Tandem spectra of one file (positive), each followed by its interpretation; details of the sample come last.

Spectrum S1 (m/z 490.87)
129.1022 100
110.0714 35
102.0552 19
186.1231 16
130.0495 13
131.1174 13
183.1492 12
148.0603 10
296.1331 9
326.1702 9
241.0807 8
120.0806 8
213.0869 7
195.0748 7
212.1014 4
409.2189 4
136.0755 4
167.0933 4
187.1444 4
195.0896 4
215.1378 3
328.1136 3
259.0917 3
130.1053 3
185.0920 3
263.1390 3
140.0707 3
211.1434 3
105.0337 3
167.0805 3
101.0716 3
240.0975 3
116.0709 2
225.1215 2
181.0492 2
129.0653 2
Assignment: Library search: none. No formula scored well. Fragments with one fitting formula: 130.0495 C5H8NO3+, 129.1022 C6H13N2O+, 120.0806 C8H10N+, 102.0552 C4H8NO2+. Elutes at 171 s.

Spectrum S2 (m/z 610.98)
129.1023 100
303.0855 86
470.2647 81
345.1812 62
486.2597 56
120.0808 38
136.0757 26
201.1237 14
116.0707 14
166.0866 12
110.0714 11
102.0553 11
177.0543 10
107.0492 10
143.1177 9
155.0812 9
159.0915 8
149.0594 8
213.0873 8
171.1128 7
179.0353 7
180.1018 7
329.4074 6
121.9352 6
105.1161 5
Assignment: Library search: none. No formula scored well. Fragments with one fitting formula: 171.1128 C8H15N2O2+, 166.0866 C9H12NO2+, 159.0915 C10H11N2+, 143.1177 C7H15N2O+, 136.0757 C8H10NO+, 129.1023 C6H13N2O+, 120.0808 C8H10N+, 116.0707 C5H10NO2+, 107.0492 C7H7O+, 102.0553 C4H8NO2+. Elutes at 171 s.

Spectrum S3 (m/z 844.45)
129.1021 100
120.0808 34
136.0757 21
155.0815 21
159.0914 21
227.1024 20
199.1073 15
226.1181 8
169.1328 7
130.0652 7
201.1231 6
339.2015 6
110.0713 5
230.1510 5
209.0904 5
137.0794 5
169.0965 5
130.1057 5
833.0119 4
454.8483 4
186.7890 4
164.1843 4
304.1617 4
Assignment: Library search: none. No formula scored well. Fragments with one fitting formula: 159.0914 C10H11N2+, 155.0815 C7H11N2O2+, 136.0757 C8H10NO+, 130.0652 C9H8N+, 129.1021 C6H13N2O+, 120.0808 C8H10N+, 110.0713 C5H8N3+. Elutes at 172 s.

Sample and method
The study covers: Homo sapiens, Felis catus
Acquired on: qExactive
Sample: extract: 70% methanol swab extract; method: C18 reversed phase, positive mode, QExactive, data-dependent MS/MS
Dataset: Fermentation Festival Samples GNPS
MassIVE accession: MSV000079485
